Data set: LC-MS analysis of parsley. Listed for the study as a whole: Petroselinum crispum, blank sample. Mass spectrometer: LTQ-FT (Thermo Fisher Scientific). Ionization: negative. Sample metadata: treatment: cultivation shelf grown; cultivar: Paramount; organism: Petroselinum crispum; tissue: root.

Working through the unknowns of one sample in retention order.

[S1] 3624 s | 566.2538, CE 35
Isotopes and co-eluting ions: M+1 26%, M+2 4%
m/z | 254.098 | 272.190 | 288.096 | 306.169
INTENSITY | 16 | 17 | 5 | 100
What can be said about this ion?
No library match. Ranked ion formulas (unconfirmed): C28H41NO9P-, score 0.24.

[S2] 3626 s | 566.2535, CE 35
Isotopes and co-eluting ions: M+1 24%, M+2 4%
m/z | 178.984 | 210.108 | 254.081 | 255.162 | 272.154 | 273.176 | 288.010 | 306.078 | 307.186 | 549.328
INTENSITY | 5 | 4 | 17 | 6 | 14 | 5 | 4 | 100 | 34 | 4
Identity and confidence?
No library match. Ranked ion formulas (unconfirmed): C27H40N3O8S-, score 0.24.

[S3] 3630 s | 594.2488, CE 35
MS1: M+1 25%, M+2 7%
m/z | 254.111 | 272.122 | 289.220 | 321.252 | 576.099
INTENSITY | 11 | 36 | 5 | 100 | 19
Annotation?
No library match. Ranked ion formulas (unconfirmed): C28H40N3O9S-, score 0.12.

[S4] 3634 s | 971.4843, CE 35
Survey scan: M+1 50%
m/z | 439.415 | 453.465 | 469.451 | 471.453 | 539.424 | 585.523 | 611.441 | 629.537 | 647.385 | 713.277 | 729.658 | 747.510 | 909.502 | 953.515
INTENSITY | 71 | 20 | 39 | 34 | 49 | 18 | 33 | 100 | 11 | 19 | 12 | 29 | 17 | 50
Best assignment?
Ion formula probably C48H75O20-. This scan alone may not settle the call.

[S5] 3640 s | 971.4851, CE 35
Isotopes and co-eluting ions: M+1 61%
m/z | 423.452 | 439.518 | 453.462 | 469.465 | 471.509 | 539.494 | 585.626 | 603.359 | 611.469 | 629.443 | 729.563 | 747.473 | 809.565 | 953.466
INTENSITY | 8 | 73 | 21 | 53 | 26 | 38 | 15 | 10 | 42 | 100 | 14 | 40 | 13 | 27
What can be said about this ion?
Ion formula probably C48H75O20-.

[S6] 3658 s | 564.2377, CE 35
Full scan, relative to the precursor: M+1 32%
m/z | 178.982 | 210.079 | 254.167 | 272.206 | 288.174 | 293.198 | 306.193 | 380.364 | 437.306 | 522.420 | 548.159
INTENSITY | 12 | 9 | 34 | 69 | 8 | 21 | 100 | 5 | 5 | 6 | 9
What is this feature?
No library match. Ranked ion formulas (unconfirmed): C27H38N3O8S-, score 0.09.

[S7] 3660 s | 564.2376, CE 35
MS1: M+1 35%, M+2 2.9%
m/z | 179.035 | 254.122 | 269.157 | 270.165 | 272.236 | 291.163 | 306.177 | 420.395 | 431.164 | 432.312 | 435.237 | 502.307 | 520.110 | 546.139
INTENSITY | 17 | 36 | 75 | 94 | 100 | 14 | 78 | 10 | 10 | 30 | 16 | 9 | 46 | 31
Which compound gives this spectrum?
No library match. Ranked ion formulas (unconfirmed): C27H38N3O8S-, score 0.09.

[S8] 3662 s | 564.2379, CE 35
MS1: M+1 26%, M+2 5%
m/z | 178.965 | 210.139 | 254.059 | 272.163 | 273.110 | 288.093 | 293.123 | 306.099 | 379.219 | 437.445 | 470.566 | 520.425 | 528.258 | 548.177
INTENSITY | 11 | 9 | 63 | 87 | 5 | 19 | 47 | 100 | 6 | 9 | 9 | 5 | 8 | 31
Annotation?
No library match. Ranked ion formulas (unconfirmed): C27H38N3O8S-, score 0.19.

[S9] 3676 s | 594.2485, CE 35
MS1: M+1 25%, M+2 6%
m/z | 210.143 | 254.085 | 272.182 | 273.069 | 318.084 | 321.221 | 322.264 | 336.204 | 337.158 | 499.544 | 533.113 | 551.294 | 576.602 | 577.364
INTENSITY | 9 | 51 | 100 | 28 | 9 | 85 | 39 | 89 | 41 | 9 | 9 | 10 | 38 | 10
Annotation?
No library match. Ranked ion formulas (unconfirmed): C28H40N3O9S-, score 0.24.

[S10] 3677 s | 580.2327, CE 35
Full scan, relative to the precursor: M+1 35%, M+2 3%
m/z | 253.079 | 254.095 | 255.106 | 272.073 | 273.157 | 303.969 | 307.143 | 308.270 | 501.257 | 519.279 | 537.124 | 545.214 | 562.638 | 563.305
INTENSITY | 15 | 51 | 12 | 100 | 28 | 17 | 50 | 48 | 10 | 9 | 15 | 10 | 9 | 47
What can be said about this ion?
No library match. Ranked ion formulas (unconfirmed): C27H38N3O9S-, score 0.10.

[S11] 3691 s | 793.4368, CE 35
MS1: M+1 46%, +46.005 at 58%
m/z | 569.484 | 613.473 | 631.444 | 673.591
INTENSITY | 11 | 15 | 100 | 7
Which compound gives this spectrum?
Ion formula probably C42H65O14-. This ion alone may not settle the call.

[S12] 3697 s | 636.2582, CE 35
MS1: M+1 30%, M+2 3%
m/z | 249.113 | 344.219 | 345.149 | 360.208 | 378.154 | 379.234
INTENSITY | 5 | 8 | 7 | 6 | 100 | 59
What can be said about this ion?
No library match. Ranked ion formulas (unconfirmed): C31H43NO11P-, score 0.65. The first would be C31H44NO11P as [M-H]-. Assuming C31H43NO11P-: fragment formulas: 379.234 C18H35O8-, 249.113 C14H17O4-.

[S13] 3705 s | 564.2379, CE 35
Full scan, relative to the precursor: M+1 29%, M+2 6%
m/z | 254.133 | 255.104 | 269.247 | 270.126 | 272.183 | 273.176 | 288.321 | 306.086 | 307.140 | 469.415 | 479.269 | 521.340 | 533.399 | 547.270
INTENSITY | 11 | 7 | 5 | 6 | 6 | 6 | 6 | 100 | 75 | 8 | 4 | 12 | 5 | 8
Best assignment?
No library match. Ranked ion formulas (unconfirmed): C27H38N3O8S-, score 0.21.

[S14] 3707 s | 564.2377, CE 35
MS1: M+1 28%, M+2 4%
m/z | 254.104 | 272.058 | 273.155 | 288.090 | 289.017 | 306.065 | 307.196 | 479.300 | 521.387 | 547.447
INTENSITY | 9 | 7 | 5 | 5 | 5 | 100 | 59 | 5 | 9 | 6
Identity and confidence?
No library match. Ranked ion formulas (unconfirmed): C27H38N3O8S-, score 0.16.

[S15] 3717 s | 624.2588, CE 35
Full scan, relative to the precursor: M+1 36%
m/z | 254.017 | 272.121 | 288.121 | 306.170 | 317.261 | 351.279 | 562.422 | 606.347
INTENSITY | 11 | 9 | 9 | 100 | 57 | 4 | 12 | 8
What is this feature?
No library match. Ranked ion formulas (unconfirmed): C30H43NO11P-, score 0.49.

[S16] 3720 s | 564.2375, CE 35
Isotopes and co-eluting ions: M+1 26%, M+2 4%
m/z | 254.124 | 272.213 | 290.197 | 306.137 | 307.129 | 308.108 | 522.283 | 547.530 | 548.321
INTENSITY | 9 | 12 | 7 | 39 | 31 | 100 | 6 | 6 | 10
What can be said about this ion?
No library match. Ranked ion formulas (unconfirmed): C27H38N3O8S-, score 0.08.

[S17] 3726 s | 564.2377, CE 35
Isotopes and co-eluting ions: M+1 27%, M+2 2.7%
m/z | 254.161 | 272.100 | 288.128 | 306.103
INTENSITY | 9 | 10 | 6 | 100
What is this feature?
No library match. Ranked ion formulas (unconfirmed): C27H38N3O8S-, score 0.27.

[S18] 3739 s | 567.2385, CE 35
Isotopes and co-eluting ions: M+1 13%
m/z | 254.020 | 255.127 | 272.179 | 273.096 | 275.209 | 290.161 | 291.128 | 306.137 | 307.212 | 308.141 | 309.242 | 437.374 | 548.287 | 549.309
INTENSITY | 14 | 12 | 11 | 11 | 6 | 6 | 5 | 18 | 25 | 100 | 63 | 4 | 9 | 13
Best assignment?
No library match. Ranked ion formulas (unconfirmed): C27H39N2O9S-, score 0.14.

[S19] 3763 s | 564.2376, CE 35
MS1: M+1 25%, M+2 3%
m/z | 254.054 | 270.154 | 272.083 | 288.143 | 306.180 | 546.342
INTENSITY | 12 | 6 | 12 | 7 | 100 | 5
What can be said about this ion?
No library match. Ranked ion formulas (unconfirmed): C27H38N3O8S-, score 0.28.

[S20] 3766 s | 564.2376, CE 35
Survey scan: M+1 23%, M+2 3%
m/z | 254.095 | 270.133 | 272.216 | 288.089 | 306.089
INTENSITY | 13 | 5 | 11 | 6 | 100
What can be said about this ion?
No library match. Ranked ion formulas (unconfirmed): C20H43N3O11PS-, score 0.29.

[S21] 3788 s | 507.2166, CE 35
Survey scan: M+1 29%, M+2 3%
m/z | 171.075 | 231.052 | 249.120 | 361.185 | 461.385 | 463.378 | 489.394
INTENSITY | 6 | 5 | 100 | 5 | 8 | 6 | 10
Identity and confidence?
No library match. Ranked ion formulas (unconfirmed): C25H35N2O7S-, score 0.13.

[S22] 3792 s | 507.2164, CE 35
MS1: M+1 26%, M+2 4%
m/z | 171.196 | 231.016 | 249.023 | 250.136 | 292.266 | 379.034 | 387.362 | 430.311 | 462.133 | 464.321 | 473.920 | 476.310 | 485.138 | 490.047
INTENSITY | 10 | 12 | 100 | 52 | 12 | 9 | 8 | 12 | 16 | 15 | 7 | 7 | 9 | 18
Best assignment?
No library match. Ranked ion formulas (unconfirmed): C25H35N2O7S-, score 0.25.

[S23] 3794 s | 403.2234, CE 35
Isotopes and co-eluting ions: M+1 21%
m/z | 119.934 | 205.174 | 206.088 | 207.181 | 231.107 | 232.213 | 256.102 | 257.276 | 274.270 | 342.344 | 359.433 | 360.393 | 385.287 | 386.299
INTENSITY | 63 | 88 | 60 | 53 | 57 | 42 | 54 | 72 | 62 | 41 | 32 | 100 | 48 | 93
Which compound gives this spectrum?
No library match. No confident formula.

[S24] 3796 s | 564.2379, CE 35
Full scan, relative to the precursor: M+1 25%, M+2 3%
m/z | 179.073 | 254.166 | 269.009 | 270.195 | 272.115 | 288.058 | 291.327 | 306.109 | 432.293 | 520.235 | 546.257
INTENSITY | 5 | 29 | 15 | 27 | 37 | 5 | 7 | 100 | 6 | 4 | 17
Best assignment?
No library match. Ranked ion formulas (unconfirmed): C27H38N3O8S-, score 0.20.

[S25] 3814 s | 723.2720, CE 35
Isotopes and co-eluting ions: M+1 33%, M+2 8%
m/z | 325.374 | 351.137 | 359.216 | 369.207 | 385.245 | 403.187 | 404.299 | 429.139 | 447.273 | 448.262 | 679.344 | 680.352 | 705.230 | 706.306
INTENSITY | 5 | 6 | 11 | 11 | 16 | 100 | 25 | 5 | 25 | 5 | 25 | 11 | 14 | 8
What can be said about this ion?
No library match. Ranked ion formulas (unconfirmed): C32H43N4O15-, score 0.10.

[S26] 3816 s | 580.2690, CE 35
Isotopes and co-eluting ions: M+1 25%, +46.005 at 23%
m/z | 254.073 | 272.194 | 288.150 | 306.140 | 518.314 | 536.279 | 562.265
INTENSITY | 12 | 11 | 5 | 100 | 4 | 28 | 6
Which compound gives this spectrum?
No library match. Ranked ion formulas (unconfirmed): C28H42N3O8S-, score 0.14. Neutral losses: CO2 to 536.279.

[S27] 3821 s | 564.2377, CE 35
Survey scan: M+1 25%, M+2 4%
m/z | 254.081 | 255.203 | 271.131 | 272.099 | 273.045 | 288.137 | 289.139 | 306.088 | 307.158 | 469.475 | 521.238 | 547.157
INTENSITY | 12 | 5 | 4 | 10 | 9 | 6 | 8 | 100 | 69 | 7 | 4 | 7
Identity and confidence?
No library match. Ranked ion formulas (unconfirmed): C27H38N3O8S-, score 0.17.

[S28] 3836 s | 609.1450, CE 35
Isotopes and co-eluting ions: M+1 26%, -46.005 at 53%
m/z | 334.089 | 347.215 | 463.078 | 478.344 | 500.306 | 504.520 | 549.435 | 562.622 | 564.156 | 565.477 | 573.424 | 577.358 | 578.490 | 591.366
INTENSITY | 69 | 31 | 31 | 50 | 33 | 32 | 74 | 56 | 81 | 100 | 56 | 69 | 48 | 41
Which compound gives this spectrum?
Ion formula probably C27H29O16-. Much of the strong signal is not assigned to this ion.

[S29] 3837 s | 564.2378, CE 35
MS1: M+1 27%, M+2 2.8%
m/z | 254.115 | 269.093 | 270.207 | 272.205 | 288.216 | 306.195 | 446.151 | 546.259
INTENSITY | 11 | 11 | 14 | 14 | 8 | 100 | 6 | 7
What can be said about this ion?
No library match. No confident formula.
